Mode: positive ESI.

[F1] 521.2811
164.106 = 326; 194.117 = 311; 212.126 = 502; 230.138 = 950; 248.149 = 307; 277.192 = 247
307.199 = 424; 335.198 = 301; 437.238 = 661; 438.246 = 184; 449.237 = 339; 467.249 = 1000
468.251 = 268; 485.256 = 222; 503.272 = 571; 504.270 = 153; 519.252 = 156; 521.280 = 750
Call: Likely formula C22H40N4O10 ([M+H]+, ion C22H41N4O10+). Class: Carboxylic acids and derivatives. (p = 0.87). tR 139 s.
Peak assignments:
164.106 C10H14NO+
194.117 C11H16NO2+
212.126 C11H18NO3+
230.138 C11H20NO4+
248.149 C11H22NO5+
307.199 C17H27N2O3+
437.238 C21H33N4O6+ loss of CH8O4
438.246 C21H34N4O6+•
467.249 C22H35N4O7+ loss of 3 H2O
485.256 C22H37N4O8+ loss of 2 H2O
521.280 C22H41N4O10+ precursor

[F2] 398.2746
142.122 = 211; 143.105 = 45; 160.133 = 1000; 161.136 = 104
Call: Ranked ion formulas (unconfirmed): C18H40NO8+ (70% of fragment height). Assuming C18H40NO8+: assigned ions: 160.133 C8H18NO2+, 143.105 C8H15O2+. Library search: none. tR 140 s.

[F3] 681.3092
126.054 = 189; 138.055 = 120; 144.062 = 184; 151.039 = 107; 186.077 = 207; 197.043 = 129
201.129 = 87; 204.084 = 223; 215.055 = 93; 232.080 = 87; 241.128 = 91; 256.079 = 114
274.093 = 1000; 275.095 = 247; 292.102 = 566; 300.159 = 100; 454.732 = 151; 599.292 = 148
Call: Small ions: 138.055 C7H8NO2+, 126.054 C6H8NO2+. No confident formula. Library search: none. tR 142 s.

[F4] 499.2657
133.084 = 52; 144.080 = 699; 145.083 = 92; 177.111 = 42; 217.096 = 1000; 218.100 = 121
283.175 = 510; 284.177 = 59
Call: Small ions: 144.080 C10H10N+. No confident formula. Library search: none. tR 148 s.

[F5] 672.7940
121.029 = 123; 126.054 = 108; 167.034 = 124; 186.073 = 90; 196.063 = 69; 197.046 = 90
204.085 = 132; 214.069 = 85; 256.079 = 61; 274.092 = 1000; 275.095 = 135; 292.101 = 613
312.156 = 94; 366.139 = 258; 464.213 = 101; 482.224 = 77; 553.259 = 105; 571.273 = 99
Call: Small ions: 126.054 C6H8NO2+. No confident formula. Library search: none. tR 150 s.

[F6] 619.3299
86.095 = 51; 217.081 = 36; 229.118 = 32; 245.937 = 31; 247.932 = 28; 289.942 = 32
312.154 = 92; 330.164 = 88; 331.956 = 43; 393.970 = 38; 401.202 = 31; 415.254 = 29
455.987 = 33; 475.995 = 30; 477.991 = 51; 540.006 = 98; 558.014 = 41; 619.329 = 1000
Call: Small ions: 86.095 C5H12N+. Commonly read as 86.095 (leucine or isoleucine immonium), though other structures fit. No confident formula. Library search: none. tR 151 s.

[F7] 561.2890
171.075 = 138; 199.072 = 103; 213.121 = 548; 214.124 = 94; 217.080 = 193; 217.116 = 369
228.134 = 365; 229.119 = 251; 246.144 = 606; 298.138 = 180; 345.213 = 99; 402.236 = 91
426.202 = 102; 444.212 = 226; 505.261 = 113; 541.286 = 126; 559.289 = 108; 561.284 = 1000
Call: Small ions: 171.075 C7H11N2O3+. No confident formula. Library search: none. tR 153 s.

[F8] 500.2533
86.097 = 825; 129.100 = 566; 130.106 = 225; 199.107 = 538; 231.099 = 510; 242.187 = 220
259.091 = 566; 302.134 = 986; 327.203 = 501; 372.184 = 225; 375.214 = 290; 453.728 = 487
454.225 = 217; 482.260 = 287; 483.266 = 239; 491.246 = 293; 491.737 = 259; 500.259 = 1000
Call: Small ions: 86.097 C5H12N+. Commonly read as 86.097 (leucine or isoleucine immonium), though other structures fit. No confident formula. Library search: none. tR 153 s.

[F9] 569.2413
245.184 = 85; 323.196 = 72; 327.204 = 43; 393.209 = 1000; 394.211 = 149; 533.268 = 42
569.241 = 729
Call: Likely formula C22H42O15 ([M+Na]+, ion C22H42NaO15+). A better scan would help confirm this. (p = 0.77). tR 158 s.
Chance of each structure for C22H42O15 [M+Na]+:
O=C(O)C1OC(OCCOCCOCCOCCOCCOCCOCCOCCO)C(O)C(O)C1O (in silico) (0.11)
not listed (0.89)

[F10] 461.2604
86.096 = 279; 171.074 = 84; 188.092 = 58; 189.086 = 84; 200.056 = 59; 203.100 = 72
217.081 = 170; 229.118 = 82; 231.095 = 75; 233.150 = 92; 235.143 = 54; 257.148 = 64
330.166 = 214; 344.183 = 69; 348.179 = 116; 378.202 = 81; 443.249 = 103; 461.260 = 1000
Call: Precursor loses H2O to 443.249. Small ions: 86.096 C5H12N+. Commonly read as 86.096 (leucine or isoleucine immonium), though other structures fit. No confident formula. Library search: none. tR 159 s.

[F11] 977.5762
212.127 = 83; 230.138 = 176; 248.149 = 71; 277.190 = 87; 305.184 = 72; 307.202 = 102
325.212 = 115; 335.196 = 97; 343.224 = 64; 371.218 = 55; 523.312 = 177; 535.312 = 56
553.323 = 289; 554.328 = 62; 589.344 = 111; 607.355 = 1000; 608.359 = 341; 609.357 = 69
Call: Best ion formula, uncertain: C42H89O24+. This ion alone may not settle the call. tR 164 s.

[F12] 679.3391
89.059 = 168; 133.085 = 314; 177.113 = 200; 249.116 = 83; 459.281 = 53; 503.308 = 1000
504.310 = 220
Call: Small ions: 133.085 C6H13O3+, 89.059 C4H9O2+. Commonly read as 133.085 (polyethylene glycol unit), 89.059 (polyethylene glycol unit), though other structures fit. No confident formula. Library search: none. tR 174 s.

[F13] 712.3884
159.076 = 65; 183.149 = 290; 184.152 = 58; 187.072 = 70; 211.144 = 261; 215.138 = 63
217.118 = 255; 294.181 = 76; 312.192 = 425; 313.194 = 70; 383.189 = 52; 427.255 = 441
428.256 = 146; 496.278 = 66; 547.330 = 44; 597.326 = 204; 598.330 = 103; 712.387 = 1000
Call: Best ion formula, uncertain: C32H54N7O11+. (p = 0.59). tR 180 s.
Peak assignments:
159.076 C6H11N2O3+
187.072 C8H7N6+
215.138 C10H19N2O3+
312.192 C16H22N7+
547.330 C25H47N4O9+
712.387 C32H54N7O11+ precursor

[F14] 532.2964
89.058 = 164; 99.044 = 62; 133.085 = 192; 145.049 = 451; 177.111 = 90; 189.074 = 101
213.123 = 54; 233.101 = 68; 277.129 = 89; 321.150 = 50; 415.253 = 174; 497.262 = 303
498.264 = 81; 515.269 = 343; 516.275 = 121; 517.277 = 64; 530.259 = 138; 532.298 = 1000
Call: Precursor loses NH3 to 515.269. No confident formula. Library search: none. tR 188 s.

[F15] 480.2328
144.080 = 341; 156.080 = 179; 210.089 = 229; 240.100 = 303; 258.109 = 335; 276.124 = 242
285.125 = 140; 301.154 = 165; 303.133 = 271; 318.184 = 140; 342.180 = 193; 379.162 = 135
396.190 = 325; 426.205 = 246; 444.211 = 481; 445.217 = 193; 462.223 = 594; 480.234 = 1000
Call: Likely formula C23H33N3O8 ([M+H]+, ion C23H34N3O8+). (p = 0.90). tR 189 s.
Peak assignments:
144.080 C10H10N+
156.080 C11H10N+
240.100 C15H14NO2+
258.109 C12H18O6+•
285.125 C21H17O+
301.154 C17H21N2O3+
303.133 C16H19N2O4+
318.184 C22H24NO+
379.162 C22H23N2O4+
396.190 C22H26N3O4+ loss of CH8O4
444.211 C23H30N3O6+ loss of 2 H2O
480.234 C23H34N3O8+ precursor

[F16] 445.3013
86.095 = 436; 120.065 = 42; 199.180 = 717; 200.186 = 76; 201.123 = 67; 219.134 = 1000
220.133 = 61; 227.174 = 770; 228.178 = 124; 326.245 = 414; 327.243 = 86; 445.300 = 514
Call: The ion is C21H41N4O6+. A better scan would help confirm this. tR 196 s.

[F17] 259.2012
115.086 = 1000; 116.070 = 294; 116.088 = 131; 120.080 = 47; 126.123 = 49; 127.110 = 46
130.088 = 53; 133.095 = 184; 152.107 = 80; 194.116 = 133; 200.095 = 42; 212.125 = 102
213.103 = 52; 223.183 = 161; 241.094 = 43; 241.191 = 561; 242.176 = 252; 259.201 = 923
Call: Tentatively 5-amino-2-(octanoylamino)pentanoic acid, CCCCCCCC(=O)NC(CCCN)C(=O)O or a related isomer (C13H26N2O3, [M+H]+). Class: Carboxylic acids and derivatives. (p = 0.59). tR 205 s.
Peak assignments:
115.086 C5H11N2O+
116.070 C5H10NO2+
120.080 C8H10N+
127.110 C8H15O+
241.191 C13H25N2O2+ loss of H2O
259.201 C13H27N2O3+ precursor
Chance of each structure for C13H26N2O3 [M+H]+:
5-amino-2-(octanoylamino)pentanoic acid, CCCCCCCC(=O)NC(CCCN)C(=O)O (0.24)
not listed (0.76)

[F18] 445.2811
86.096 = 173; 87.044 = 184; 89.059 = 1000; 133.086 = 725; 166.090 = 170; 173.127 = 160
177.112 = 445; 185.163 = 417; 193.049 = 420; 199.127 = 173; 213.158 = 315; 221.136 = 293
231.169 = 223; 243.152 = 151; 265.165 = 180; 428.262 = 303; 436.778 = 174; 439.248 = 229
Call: Small ions: 173.127 C8H17N2O2+, 133.086 C6H13O3+, 89.059 C4H9O2+, 87.044 C4H7O2+, 86.096 C5H12N+. Commonly read as 133.086 (polyethylene glycol unit), 89.059 (polyethylene glycol unit), 86.096 (leucine or isoleucine immonium), though other structures fit. No confident formula. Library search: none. tR 211 s.

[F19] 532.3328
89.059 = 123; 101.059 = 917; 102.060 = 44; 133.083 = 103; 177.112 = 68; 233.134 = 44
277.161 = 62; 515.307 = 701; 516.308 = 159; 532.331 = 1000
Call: Best ion formula, uncertain: C23H50NO12+. A better scan would help confirm this. (p = 0.87). tR 214 s.
Peak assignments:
89.059 C4H9O2+
101.059 C5H9O2+
177.112 C8H17O4+
532.331 C23H50NO12+ precursor

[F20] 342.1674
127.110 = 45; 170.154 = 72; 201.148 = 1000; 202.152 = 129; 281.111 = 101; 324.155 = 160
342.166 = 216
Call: A weak lead: LPE 8:0, C13H28NO7P, [M+H]+. A better scan would help confirm this. (p = 0.67). tR 221 s.
Peak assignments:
127.110 C8H15O+
201.148 C11H21O3+
324.155 C13H27NO6P+ loss of H2O
342.166 C13H29NO7P+ precursor

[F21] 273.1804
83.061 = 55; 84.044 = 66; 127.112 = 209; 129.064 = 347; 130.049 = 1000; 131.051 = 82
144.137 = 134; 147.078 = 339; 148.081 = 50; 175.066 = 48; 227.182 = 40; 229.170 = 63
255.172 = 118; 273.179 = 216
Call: Likely N-octanoylglutamine, CCCCCCCC(=O)NC(CCC(N)=O)C(=O)O or a close isomer (C13H24N2O4, [M+H]+). A better scan would help confirm this. (p = 0.71). tR 222 s.
Peak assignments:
83.061 C4H7N2+
84.044 C4H6NO+
127.112 C8H15O+
129.064 C5H9N2O2+
130.049 C5H8NO3+
144.137 C8H18NO+
273.179 C13H25N2O4+ precursor
Chance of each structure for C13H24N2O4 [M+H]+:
N-octanoylglutamine, CCCCCCCC(=O)NC(CCC(N)=O)C(=O)O (0.33)
CC(CC(=O)NC(CCC(N)=O)C(=O)O)C(C)(C)C (0.04)
not listed (0.63)

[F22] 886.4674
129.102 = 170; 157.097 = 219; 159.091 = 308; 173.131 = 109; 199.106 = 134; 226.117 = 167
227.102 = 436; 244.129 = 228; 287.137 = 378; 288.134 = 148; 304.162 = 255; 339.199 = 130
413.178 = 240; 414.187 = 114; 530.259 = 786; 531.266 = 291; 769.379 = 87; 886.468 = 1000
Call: Small ions: 173.131 C13H17+, 159.091 C10H11N2+. Commonly read as 159.091 (tryptophan immonium), though other structures fit. No confident formula. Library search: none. tR 230 s.

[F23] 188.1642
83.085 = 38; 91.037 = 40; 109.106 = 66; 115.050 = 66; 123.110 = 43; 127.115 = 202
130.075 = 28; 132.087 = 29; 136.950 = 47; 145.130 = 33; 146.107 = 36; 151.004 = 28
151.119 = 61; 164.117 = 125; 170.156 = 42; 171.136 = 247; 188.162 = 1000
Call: The ion is C10H22NO2+. tR 233 s.

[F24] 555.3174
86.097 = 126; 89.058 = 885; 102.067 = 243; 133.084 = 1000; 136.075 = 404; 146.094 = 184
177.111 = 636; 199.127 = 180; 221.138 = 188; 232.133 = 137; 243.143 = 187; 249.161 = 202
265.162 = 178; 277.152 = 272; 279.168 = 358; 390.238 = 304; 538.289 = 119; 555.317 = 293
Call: Best ion formula, uncertain: C30H43N4O6+. (p = 0.76). tR 241 s.
Peak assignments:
136.075 C8H10NO+
232.133 C14H18NO2+
243.143 C10H19N4O3+
265.162 C12H25O6+
277.152 C15H21N2O3+
279.168 C15H23N2O3+
538.289 C30H40N3O6+ loss of NH3
555.317 C30H43N4O6+ precursor

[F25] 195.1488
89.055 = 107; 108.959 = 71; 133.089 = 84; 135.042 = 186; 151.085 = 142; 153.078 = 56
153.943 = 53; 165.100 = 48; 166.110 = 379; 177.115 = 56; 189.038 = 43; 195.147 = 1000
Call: Best ion formula, uncertain: C11H19N2O+. This ion alone may not settle the call. tR 243 s.

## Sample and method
Species: Homo sapiens
Instrument: maXis
Study design: Untargeted LC-MS/MS metabolomics of fecal swab samples from a large citizen-science human gut cohort.
Clinical group: unhealthy (not otherwise specified)
Material: feces
Extract: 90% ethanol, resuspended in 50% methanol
Title: AmericanGut3K dataset
